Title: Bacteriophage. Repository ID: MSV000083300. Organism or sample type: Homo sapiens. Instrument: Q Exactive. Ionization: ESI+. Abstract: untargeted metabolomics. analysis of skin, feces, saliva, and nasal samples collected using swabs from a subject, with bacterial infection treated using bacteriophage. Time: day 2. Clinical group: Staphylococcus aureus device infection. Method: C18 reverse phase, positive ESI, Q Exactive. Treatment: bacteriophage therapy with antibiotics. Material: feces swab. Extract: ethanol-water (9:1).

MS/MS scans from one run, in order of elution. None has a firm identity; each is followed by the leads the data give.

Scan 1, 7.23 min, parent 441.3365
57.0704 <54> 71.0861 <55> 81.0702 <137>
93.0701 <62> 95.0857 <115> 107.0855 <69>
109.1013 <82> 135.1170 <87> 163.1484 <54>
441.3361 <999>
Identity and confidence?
Best ion formula, uncertain: C29H45O3+. This scan alone may not settle the call. Estimated probability 0.74.
Peak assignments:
  57.0704 C4H9+
  71.0861 C5H11+
  81.0702 C6H9+
  93.0701 C7H9+
  95.0857 C7H11+
  107.0855 C8H11+
  109.1013 C8H13+
  135.1170 C10H15+
  163.1484 C12H19+
  441.3361 precursor

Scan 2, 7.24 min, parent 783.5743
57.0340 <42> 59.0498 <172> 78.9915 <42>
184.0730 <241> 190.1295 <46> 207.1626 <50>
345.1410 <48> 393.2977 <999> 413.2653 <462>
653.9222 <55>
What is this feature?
Ion C46H80NaO8+, likely [M+Na]+ of C46H80O8; structure open. Estimated probability 0.80.
Peak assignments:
  57.0340 C3H5O+
  59.0498 C3H7O+
  184.0730 C9H12O4+•
  393.2977 C22H42NaO4+
  413.2653 C24H38NaO4+

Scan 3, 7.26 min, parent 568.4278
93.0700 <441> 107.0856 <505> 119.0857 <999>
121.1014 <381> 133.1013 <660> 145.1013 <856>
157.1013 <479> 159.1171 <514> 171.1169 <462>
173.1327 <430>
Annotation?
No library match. Candidate ion formulas, none certain: C36H59NO2P+ (score 0.14, explains 100%). Small ions: 173.1327 C13H17+, 171.1169 C13H15+, 159.1171 C12H15+, 157.1013 C12H13+, 145.1013 C11H13+, 133.1013 C10H13+, 121.1014 C9H13+, 119.0857 C9H11+, 107.0856 C8H11+, 93.0700 C7H9+.

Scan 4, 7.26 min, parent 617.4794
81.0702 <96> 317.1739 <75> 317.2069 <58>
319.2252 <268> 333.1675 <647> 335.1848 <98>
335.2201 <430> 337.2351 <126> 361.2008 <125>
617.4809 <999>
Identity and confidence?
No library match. Formula: undetermined. Small ions: 81.0702 C6H9+.

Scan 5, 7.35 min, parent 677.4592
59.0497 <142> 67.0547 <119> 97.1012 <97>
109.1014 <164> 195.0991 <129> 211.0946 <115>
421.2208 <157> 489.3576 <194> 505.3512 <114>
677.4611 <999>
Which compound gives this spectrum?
Ion C37H66NaO9+, likely [M+Na]+ of C37H66O9; structure open. Estimated probability 0.78.
Peak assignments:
  59.0497 C3H7O+
  67.0547 C5H7+
  97.1012 C7H13+
  109.1014 C8H13+
  195.0991 C9H16NaO3+
  211.0946 C9H16NaO4+
  421.2208 C21H34NaO7+
  505.3512 C28H50NaO6+ loss of C9H16O3
  677.4611 precursor

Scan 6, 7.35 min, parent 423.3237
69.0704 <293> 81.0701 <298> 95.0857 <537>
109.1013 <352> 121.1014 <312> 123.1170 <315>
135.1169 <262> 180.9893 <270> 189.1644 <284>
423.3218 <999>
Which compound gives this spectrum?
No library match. Candidate ion formulas, none certain: C22H48O5P+ (score 0.13, explains 90%); C24H43N2O4+ (score 0.11, explains 90%). Small ions: 135.1169 C10H15+, 123.1170 C9H15+, 121.1014 C9H13+, 109.1013 C8H13+, 95.0857 C7H11+, 81.0701 C6H9+, 69.0704 C5H9+.

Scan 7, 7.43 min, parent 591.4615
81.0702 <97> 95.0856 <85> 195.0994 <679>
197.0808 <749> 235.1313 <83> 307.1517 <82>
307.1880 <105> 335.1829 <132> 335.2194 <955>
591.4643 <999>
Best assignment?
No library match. Formula: undetermined. Small ions: 95.0856 C7H11+, 81.0702 C6H9+.

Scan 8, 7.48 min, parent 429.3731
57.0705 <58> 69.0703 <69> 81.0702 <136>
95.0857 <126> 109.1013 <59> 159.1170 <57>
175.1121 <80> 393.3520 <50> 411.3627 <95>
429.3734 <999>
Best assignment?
[M+H]+ of C29H48O2; a weak lead is CCC(CCC(C)C1CCC2C3C(=O)C=C4CC(O)CCC4(C)C3CCC12C)C(C)C or something close to it. Class: Steroids and steroid derivatives. Estimated probability 0.51.
Chance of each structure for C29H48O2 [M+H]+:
  CCC(CCC(C)C1CCC2C3C(=O)C=C4CC(O)CCC4(C)C3CCC12C)C(C)C 0.38
  Stigmastane-3,6-dione, CCC(CCC(C)C1CCC2C3CC(=O)C4CC(=O)CCC4(C)C3CCC12C)C(C)C 0.08
  CCC(CCC(C)C1CCC2C3C(C=O)=C4CC(O)CCC4(C)C3CCC12C)C(C)C 0.04
  CCC(CCC(C)C1CCC2C3C(=O)C(=O)C4CCCCC4(C)C3CCC12C)C(C)C 0.03
  not listed 0.47
Peak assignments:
  57.0705 C4H9+
  69.0703 C5H9+
  81.0702 C6H9+
  95.0857 C7H11+
  109.1013 C8H13+
  159.1170 C12H15+
  175.1121 C12H15O+
  393.3520 C29H45+ loss of 2 H2O
  411.3627 C29H47O+ loss of H2O
  429.3734 precursor
